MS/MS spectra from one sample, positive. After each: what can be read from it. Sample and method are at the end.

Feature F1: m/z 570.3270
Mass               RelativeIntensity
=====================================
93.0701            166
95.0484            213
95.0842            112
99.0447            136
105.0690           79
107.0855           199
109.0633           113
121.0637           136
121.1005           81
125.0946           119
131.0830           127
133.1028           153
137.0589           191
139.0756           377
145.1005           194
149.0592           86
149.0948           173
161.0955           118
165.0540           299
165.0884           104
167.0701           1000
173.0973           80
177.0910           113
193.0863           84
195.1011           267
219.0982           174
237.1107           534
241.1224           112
Tentative composition C29H48NO10+. It comes off at 166 s.
Peak assignments: 93.0701: C7H9+; 95.0484: C6H7O+; 95.0842: C7H11+; 99.0447: C5H7O2+; 105.0690: C8H9+; 107.0855: C8H11+; 109.0633: C7H9O+; 121.0637: C8H9O+; 125.0946: C8H13O+; 137.0589: C8H9O2+; 139.0756: C8H11O2+; 145.1005: C11H13+; 149.0592: C9H9O2+; 149.0948: C10H13O+; 161.0955: C11H13O+; 165.0540: C9H9O3+; 167.0701: C9H11O3+; 173.0973: C12H13O+; 177.0910: C11H13O2+; 193.0863: C11H13O3+; 195.1011: C11H15O3+; 237.1107: C13H17O4+; 241.1224: C16H17O2+

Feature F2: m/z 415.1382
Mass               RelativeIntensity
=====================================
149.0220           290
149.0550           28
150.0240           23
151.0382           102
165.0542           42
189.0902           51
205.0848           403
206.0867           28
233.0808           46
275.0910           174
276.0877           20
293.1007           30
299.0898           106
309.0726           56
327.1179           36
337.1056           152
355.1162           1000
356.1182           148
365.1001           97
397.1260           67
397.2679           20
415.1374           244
C22H23O8+; most likely C22H22O8 as [M+H]+. No structure assigned. It comes off at 168 s.
Peak assignments: 149.0220: C8H5O3+; 151.0382: C8H7O3+; 165.0542: C9H9O3+; 189.0902: C12H13O2+; 205.0848: C12H13O3+; 233.0808: C13H13O4+; 275.0910: C15H15O5+; 299.0898: C17H15O5+; 309.0726: C18H13O5+; 337.1056: C20H17O5+ loss of C2H6O3; 355.1162: C20H19O6+ loss of C2H4O2; 365.1001: C21H17O6+ loss of CH6O2; 397.1260: C22H21O7+ loss of H2O; 415.1374: precursor

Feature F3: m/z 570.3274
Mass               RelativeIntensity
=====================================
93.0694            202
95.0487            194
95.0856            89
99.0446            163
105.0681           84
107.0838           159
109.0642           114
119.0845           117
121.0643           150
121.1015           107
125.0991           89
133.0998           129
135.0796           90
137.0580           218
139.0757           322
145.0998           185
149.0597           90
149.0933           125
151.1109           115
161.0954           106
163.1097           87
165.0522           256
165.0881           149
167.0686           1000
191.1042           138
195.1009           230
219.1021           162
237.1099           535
Tentative composition C29H48NO10+. It comes off at 164 s.
Peak assignments: 93.0694: C7H9+; 95.0487: C6H7O+; 95.0856: C7H11+; 99.0446: C5H7O2+; 105.0681: C8H9+; 107.0838: C8H11+; 109.0642: C7H9O+; 119.0845: C9H11+; 121.0643: C8H9O+; 135.0796: C9H11O+; 137.0580: C8H9O2+; 139.0757: C8H11O2+; 145.0998: C11H13+; 149.0597: C9H9O2+; 151.1109: C10H15O+; 161.0954: C11H13O+; 163.1097: C11H15O+; 167.0686: C9H11O3+; 191.1042: C12H15O2+; 195.1009: C11H15O3+; 219.1021: C13H15O3+; 237.1099: C13H17O4+

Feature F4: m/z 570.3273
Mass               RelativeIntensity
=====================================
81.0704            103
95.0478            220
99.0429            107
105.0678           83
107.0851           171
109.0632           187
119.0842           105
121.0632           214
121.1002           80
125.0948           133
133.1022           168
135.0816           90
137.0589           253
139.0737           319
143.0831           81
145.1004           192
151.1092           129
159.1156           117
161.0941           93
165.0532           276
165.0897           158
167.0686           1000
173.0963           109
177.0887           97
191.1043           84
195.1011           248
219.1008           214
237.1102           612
Tentative composition C29H48NO10+. It comes off at 167 s.
Peak assignments: 81.0704: C6H9+; 95.0478: C6H7O+; 99.0429: C5H7O2+; 105.0678: C8H9+; 107.0851: C8H11+; 109.0632: C7H9O+; 119.0842: C9H11+; 121.0632: C8H9O+; 125.0948: C8H13O+; 135.0816: C9H11O+; 137.0589: C8H9O2+; 139.0737: C8H11O2+; 145.1004: C11H13+; 159.1156: C12H15+; 161.0941: C11H13O+; 165.0532: C9H9O3+; 165.0897: C10H13O2+; 167.0686: C9H11O3+; 173.0963: C12H13O+; 177.0887: C11H13O2+; 191.1043: C12H15O2+; 195.1011: C11H15O3+; 219.1008: C13H15O3+; 237.1102: C13H17O4+

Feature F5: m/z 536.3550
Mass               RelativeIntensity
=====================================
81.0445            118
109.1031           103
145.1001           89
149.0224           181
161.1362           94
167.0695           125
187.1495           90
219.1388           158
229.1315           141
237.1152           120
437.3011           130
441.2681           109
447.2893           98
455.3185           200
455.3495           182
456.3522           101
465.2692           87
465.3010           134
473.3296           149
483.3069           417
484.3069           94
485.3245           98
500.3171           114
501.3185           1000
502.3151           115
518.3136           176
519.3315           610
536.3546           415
C30H50NO7+; most likely C30H46O7 as [M+NH4]+. No structure assigned. This scan alone may not settle the call. It comes off at 172 s.
Peak assignments: 145.1001: C11H13+; 149.0224: C8H5O3+; 167.0695: C9H11O3+; 187.1495: C14H19+; 219.1388: C14H19O2+; 437.3011: C29H41O3+ loss of CH9NO4; 447.2893: C30H39O3+ loss of H11NO4; 455.3185: C29H43O4+ loss of CH7NO3; 465.3010: C30H41O4+ loss of H9NO3; 473.3296: C29H45O5+ loss of CH5NO2; 483.3069: C30H43O5+ loss of 2 H2O + NH3; 484.3069: C29H42NO5+ loss of CH8O2; 501.3185: C30H45O6+ loss of H2O + NH3; 502.3151: C29H44NO6+ loss of CH6O; 519.3315: C30H47O7+ loss of NH3; 536.3546: precursor

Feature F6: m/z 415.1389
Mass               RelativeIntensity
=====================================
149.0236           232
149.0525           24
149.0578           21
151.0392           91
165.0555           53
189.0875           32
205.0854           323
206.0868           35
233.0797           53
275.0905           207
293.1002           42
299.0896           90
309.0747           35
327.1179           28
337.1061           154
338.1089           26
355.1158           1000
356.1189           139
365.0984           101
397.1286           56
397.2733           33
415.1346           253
C22H23O8+; most likely C22H22O8 as [M+H]+. No structure assigned. It comes off at 173 s.
Peak assignments: 149.0236: C8H5O3+; 151.0392: C8H7O3+; 165.0555: C9H9O3+; 205.0854: C12H13O3+; 233.0797: C13H13O4+; 275.0905: C15H15O5+; 293.1002: C15H17O6+; 299.0896: C17H15O5+; 337.1061: C20H17O5+ loss of C2H6O3; 355.1158: C20H19O6+ loss of C2H4O2; 365.0984: C21H17O6+ loss of CH6O2; 397.1286: C22H21O7+ loss of H2O; 415.1346: precursor

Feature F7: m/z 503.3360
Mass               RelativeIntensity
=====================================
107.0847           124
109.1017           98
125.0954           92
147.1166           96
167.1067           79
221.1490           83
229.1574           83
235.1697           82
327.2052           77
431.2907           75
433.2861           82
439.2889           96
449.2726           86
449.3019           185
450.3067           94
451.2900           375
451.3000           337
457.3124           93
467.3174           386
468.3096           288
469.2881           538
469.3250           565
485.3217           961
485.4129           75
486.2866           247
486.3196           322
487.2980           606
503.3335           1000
Tentative composition C30H47O6+. It comes off at 174 s.

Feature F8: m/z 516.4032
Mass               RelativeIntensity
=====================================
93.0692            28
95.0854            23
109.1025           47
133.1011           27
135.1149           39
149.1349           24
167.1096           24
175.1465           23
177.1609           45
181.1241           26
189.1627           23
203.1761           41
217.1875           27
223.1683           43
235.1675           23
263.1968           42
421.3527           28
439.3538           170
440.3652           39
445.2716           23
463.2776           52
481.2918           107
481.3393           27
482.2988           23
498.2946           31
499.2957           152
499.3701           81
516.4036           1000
Tentative composition C30H55NNaO4+. This ion alone may not settle the call. It comes off at 173 s.
Peak assignments: 95.0854: C7H11+; 109.1025: C8H13+; 263.1968: C15H28NaO2+; 499.3701: C30H52NaO4+ loss of NH3; 516.4036: precursor

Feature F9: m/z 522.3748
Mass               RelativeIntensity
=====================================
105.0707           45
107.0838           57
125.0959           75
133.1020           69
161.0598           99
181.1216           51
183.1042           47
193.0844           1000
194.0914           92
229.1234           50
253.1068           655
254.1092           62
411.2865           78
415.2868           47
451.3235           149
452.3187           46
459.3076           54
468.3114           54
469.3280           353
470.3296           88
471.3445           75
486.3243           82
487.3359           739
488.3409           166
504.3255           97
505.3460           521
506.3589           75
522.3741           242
C30H52NO6+; most likely C30H48O6 as [M+NH4]+. No structure assigned. This scan alone may not settle the call. It comes off at 170 s.
Peak assignments: 105.0707: C8H9+; 107.0838: C8H11+; 125.0959: C8H13O+; 161.0598: C10H9O2+; 181.1216: C11H17O2+; 193.0844: C11H13O3+; 229.1234: C15H17O2+; 253.1068: C13H17O5+; 411.2865: C27H39O3+; 451.3235: C30H43O3+ loss of H9NO3; 452.3187: C29H42NO3+ loss of CH10O3; 459.3076: C28H43O5+ loss of C2H9NO; 469.3280: C30H45O4+ loss of 2 H2O + NH3; 487.3359: C30H47O5+ loss of H2O + NH3; 505.3460: C30H49O6+ loss of NH3; 522.3741: precursor

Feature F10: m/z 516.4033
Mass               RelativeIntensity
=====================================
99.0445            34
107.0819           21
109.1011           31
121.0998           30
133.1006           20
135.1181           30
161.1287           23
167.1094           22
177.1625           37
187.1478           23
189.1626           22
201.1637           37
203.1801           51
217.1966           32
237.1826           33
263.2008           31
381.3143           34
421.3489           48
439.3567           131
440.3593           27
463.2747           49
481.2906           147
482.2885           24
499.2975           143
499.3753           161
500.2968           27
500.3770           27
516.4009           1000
C32H54NO4+; most likely C32H50O4 as [M+NH4]+. No structure assigned. It comes off at 173 s.
Peak assignments: 99.0445: C5H7O2+; 109.1011: C8H13+; 135.1181: C10H15+; 187.1478: C14H19+; 201.1637: C15H21+; 237.1826: C15H25O2+; 263.2008: C17H27O2+; 381.3143: C27H41O+; 421.3489: C30H45O+ loss of C2H9NO3; 439.3567: C30H47O2+ loss of C2H7NO2; 499.3753: C32H51O4+ loss of NH3; 516.4009: precursor

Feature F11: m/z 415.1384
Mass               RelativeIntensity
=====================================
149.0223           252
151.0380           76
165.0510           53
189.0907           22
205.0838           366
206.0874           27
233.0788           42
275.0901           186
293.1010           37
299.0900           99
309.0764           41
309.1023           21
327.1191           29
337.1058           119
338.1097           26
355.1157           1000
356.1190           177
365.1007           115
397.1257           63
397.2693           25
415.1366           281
C22H23O8+; most likely C22H22O8 as [M+H]+. No structure assigned. It comes off at 167 s.
Peak assignments: 149.0223: C8H5O3+; 151.0380: C8H7O3+; 205.0838: C12H13O3+; 233.0788: C13H13O4+; 275.0901: C15H15O5+; 299.0900: C17H15O5+; 309.0764: C18H13O5+; 337.1058: C20H17O5+ loss of C2H6O3; 355.1157: C20H19O6+ loss of C2H4O2; 365.1007: C21H17O6+ loss of CH6O2; 397.1257: C22H21O7+ loss of H2O; 415.1366: precursor

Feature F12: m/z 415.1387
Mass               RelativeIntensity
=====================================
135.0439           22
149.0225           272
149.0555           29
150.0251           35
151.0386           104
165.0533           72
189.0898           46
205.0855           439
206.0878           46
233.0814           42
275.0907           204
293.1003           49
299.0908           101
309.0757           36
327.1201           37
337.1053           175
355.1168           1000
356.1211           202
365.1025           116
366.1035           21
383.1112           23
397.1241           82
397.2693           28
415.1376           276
C22H23O8+; most likely C22H22O8 as [M+H]+. No structure assigned. It comes off at 168 s.
Peak assignments: 149.0225: C8H5O3+; 151.0386: C8H7O3+; 165.0533: C9H9O3+; 189.0898: C12H13O2+; 205.0855: C12H13O3+; 233.0814: C13H13O4+; 275.0907: C15H15O5+; 293.1003: C15H17O6+; 299.0908: C17H15O5+; 337.1053: C20H17O5+ loss of C2H6O3; 355.1168: C20H19O6+ loss of C2H4O2; 365.1025: C21H17O6+ loss of CH6O2; 397.1241: C22H21O7+ loss of H2O; 415.1376: precursor

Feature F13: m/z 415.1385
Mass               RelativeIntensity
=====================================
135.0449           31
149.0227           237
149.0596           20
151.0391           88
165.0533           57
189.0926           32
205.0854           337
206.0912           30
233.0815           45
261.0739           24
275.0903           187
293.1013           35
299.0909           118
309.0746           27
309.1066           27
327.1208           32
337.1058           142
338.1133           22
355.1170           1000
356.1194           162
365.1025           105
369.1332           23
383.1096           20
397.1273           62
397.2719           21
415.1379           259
C22H23O8+; most likely C22H22O8 as [M+H]+. No structure assigned. It comes off at 170 s.
Peak assignments: 149.0227: C8H5O3+; 151.0391: C8H7O3+; 165.0533: C9H9O3+; 205.0854: C12H13O3+; 233.0815: C13H13O4+; 275.0903: C15H15O5+; 299.0909: C17H15O5+; 337.1058: C20H17O5+ loss of C2H6O3; 355.1170: C20H19O6+ loss of C2H4O2; 365.1025: C21H17O6+ loss of CH6O2; 397.1273: C22H21O7+ loss of H2O; 415.1379: precursor

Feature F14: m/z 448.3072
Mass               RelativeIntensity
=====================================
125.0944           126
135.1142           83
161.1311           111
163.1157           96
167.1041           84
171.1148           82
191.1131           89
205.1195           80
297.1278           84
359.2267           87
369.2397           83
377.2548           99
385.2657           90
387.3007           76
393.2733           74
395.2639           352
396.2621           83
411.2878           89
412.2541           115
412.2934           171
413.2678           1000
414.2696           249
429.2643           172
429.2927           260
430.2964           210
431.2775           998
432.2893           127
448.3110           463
Tentative composition C26H42NO5+. It comes off at 165 s.
Peak assignments: 125.0944: C8H13O+; 171.1148: C13H15+; 205.1195: C13H17O2+; 369.2397: C24H33O3+ loss of C2H9NO2; 413.2678: C26H37O4+ loss of H2O + NH3; 430.2964: C26H40NO4+ loss of H2O; 431.2775: C26H39O5+ loss of NH3

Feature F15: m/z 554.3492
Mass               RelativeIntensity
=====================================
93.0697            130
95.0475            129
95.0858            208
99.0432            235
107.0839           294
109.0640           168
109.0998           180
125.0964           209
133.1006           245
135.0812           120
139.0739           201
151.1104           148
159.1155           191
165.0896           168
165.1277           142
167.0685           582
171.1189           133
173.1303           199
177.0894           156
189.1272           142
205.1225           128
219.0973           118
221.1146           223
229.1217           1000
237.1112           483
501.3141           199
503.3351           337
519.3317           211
Ranked ion formulas (unconfirmed): C33H48NO6+ (score 0.16, explains 100%); C30H52NO6S+ (score 0.08, explains 100%). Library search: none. It comes off at 172 s.

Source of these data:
Source: Euphorbia platyclada
Acquired on: Maxis II q-TOF
Study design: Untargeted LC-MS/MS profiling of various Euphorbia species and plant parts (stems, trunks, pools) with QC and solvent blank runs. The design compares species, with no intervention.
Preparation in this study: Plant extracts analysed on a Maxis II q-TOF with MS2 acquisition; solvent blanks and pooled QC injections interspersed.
Project: Various plant parts
Repository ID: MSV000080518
